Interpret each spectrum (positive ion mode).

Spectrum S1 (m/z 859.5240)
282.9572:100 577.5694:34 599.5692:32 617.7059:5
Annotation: Ion formula probably C43H81NaO13P+. A better scan would help confirm this. Retention 2930 s.

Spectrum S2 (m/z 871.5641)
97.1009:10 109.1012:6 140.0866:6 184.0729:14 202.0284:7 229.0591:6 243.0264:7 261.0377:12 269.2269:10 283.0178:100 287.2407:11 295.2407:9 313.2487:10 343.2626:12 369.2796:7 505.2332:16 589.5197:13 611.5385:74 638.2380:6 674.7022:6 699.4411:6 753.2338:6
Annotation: Low-mass fragments fit 109.1012 C8H13+, 97.1009 C7H13+. No confident formula. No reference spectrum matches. Retention 2932 s.

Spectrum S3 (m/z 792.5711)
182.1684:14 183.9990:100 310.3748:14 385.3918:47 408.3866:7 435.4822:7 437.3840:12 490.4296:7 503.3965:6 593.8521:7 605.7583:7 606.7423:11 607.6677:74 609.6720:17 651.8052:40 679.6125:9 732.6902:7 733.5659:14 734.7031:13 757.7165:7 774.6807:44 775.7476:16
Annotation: Ion formula probably C42H83NO10P+. A better scan would help confirm this. Retention 2935 s.

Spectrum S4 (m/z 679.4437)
184.0727:16 439.2019:21[C26H32O4P+] 455.1964:9[C26H32O5P+] 493.2486:8[C30H38O4P+ loss of C12H26O] 495.2642:29[C30H40O4P+ loss of C12H24O] 511.2588:100[C30H40O5P+ loss of C12H24] 549.3110:8[C34H46O4P+ loss of C8H18O] 551.3262:9[C34H48O4P+ loss of C8H16O] 567.3209:70[C34H48O5P+ loss of C8H16] 605.3733:6[C38H54O4P+ loss of C4H10O] 623.3835:17[C38H56O5P+ loss of C4H8] 661.4361:4[C42H62O4P+ loss of H2O]
Annotation: Ion formula probably C42H64O5P+. Confidence 0.53. Retention 2938 s.
Structure candidates for C42H63O5P [M+H]+, most likely first: CC(C)(C)c1ccc(OP(=O)(Oc2ccc(C(C)(C)C)cc2C(C)(C)C)Oc2ccc(C(C)(C)CO)cc2C(C)(C)C)c(C(C)(C)C)c1 (in silico) (14%) | something else (86%)

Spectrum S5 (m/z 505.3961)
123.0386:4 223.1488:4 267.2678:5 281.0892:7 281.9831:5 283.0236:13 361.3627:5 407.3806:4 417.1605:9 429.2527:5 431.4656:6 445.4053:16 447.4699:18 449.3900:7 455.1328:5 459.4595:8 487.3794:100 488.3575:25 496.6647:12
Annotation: Likely siloxane background ion. A better scan would help confirm this. Confidence 0.93. Retention 2945 s.

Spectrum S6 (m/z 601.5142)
243.2775:4 271.2298:7 313.2869:100[C23H37+] 341.2949:58 345.4039:3 583.5800:9
Annotation: Ion formula probably C39H69O4+. Retention 2949 s.

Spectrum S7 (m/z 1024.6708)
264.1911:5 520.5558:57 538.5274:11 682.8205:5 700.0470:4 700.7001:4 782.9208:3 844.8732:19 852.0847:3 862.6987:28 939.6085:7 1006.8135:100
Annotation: Ion formula probably C52H98NO18+. A better scan would help confirm this. Much of the strong signal is not assigned to this ion. Retention 2956 s.

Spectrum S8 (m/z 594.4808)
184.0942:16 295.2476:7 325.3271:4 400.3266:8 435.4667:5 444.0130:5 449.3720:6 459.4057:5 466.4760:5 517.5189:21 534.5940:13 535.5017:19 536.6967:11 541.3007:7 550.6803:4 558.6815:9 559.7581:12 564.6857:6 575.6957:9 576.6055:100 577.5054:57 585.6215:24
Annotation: Ion formula C32H69NO6P+; adduct and structure open. A better scan would help confirm this. Retention 2963 s.

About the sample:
Organism: Homo sapiens
Instrument: LTQ Orbitrap Velos
Treatment: MERS-CoV delta16 mutant infection
Material: Calu-3 2B4 cells
Time: 7 hours
Method: lipidomics, positive mode
Data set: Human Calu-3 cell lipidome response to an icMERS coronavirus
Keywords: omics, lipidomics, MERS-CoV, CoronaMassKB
